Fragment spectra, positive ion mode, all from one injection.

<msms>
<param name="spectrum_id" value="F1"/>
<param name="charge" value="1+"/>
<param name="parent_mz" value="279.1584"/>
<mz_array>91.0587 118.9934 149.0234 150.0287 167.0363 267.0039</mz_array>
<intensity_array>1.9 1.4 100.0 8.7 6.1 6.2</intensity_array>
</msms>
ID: [M+H]+ of C16H22O4; a weak lead is Dibutyl phthalate, CCCCOC(=O)c1ccccc1C(=O)OCCCC or something close to it. Likely class: Benzene and substituted derivatives. A better scan would help confirm this. (p = 0.58). Observed at 0.4 min.
Structure candidates for C16H22O4 [M+H]+, most likely first: Dibutyl phthalate, CCCCOC(=O)c1ccccc1C(=O)OCCCC, p=58%; Diisobutyl phthalate, CC(C)COC(=O)c1ccccc1C(=O)OCC(C)C, p=10%; something else, p=32%
Fragment ions: 149.0234: C8H5O3+

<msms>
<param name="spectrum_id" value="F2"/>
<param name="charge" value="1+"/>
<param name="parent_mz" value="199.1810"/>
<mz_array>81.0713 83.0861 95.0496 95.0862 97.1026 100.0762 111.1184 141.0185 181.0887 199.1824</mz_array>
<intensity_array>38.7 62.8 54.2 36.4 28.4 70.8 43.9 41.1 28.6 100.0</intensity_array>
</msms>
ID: Low-mass fragments fit 100.0762 C5H10NO+, 95.0862 C7H11+, 83.0861 C6H11+. Observed at 0.5 min.

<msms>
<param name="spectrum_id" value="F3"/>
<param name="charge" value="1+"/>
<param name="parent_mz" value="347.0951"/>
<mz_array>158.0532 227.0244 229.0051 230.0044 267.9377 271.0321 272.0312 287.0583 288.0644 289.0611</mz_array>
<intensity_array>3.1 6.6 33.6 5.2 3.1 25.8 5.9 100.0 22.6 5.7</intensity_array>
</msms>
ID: Tentative formulas, best first: C18H17ClFN2O2+ (62% of fragment height). Observed at 0.5 min.

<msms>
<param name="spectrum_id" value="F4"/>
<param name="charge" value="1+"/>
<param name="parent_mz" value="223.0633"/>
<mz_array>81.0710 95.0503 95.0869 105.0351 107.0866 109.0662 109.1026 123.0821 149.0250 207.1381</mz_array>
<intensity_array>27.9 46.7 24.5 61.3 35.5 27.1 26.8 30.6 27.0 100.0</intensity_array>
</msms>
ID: Reads as inorganic or metal-containing ion. A better scan would help confirm this. (p = 0.78). Observed at 0.5 min.

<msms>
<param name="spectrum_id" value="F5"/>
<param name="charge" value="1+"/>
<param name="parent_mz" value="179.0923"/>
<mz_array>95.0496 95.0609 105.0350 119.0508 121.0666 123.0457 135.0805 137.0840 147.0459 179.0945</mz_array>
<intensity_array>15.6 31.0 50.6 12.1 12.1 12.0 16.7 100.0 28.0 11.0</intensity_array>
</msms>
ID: Tentative composition C8H11N4O+. A better scan would help confirm this. Observed at 0.5 min.

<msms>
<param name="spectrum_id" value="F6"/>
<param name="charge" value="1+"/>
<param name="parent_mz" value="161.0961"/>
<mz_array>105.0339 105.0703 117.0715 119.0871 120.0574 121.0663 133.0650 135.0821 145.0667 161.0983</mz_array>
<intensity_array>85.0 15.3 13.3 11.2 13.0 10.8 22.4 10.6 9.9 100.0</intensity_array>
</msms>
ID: Tentative formulas, best first: C11H13O+ (37% of fragment height). Assuming C11H13O+: assigned ions: 133.0650 C9H9O+, 105.0703 C8H9+, 105.0339 C7H5O+. Mass differences fit C2H4 to 133.0650, C4H8 to 105.0339. Observed at 0.5 min.

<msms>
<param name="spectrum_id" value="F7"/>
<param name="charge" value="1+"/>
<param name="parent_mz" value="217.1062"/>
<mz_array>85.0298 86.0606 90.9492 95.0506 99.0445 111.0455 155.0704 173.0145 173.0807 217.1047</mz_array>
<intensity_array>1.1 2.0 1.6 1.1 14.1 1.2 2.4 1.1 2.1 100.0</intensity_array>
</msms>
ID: Low-mass fragments fit 155.0704 C8H11O3+, 99.0445 C5H7O2+, 86.0606 C4H8NO+. Observed at 0.5 min.

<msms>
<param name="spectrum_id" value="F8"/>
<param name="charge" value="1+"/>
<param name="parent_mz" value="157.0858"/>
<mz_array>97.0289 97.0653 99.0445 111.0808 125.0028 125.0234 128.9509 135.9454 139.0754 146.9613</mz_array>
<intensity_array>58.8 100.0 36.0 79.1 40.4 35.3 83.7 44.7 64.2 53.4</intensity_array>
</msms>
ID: Ion C8H13O3+, likely [M+H]+ of C8H12O3; structure open. Observed at 0.5 min.

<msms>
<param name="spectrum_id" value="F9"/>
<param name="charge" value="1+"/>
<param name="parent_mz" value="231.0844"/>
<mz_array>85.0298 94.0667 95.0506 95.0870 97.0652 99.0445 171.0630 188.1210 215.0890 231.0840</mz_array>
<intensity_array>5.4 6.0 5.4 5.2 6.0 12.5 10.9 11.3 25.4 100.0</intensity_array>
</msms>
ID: Tentative composition C8H16NaO6+. This ion alone may not settle the call. Observed at 0.5 min.

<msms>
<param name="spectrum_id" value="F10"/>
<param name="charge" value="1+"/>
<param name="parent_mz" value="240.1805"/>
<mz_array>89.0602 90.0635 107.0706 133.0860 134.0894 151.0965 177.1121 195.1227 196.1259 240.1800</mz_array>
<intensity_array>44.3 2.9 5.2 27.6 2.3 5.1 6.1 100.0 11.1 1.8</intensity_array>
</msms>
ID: Likely 3,6,9,12-Tetraoxatetradecan-1-ol, CCOCCOCCOCCOCCO (C10H22O5, [M+NH4]+). Likely class: Organooxygen compounds. (p = 0.73). Observed at 0.6 min.
Structure candidates for C10H22O5 [M+NH4]+, most likely first: 3,6,9,12-Tetraoxatetradecan-1-ol, CCOCCOCCOCCOCCO, p=73%; something else, p=27%
Fragment ions: 89.0602: C4H9O2+; 107.0706: C4H11O3+; 151.0965: C6H15O4+ loss of C4H11NO; 177.1121: C8H17O4+ loss of C2H9NO; 195.1227: C8H19O5+ loss of C2H7N; 240.1800: precursor

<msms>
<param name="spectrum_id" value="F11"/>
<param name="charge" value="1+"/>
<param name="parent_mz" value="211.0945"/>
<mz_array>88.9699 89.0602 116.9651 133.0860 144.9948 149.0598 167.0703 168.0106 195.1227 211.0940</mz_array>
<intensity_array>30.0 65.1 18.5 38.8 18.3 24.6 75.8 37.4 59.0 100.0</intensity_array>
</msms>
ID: Low-mass fragments fit 89.0602 C4H9O2+. Possible markers: 89.0602 (polyethylene glycol unit). Observed at 0.6 min.

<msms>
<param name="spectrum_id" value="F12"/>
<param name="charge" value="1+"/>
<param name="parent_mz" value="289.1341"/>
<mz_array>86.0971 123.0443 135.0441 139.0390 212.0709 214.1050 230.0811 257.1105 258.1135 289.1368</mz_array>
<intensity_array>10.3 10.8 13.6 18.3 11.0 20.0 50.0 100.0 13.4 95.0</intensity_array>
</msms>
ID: Low-mass fragments fit 86.0971 C5H12N+. Observed at 0.6 min.

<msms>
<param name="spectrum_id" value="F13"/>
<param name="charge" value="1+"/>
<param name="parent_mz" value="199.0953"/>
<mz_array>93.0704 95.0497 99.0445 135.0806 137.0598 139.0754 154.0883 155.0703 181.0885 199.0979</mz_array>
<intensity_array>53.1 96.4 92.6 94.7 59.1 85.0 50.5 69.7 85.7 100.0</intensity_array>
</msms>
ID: Tentative composition C10H15O4+. A better scan would help confirm this. (p = 0.74). Observed at 0.6 min.
Fragment ions: 93.0704: C7H9+; 95.0497: C6H7O+; 99.0445: C5H7O2+; 135.0806: C9H11O+ loss of CH2O2 + H2O; 137.0598: C8H9O2+ loss of C2H6O2; 139.0754: C8H11O2+ loss of C2H4O2; 155.0703: C8H11O3+ loss of C2H4O; 199.0979: precursor

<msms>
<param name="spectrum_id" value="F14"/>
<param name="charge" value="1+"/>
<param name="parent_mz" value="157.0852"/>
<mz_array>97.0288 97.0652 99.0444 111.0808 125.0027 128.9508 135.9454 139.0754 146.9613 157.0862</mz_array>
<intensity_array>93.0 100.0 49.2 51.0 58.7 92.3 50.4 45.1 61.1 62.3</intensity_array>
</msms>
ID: Ion C8H13O3+, likely [M+H]+ of C8H12O3; structure open. Observed at 0.6 min.

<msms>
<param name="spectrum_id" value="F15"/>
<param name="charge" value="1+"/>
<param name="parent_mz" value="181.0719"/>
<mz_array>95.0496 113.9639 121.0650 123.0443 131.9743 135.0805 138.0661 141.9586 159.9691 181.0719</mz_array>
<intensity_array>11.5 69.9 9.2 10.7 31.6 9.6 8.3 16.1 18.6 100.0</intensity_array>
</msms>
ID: Tentative composition C7H9N4O2+. Some main peaks are unassigned, so the spectrum may be mixed. Observed at 0.6 min.

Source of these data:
Listed for the study as a whole: Homo sapiens, environmental samples
Acquired on: Orbitrap (Q-Exactive)
Preparation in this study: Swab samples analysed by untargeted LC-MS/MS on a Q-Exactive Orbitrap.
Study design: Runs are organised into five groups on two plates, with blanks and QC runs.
Material: swab
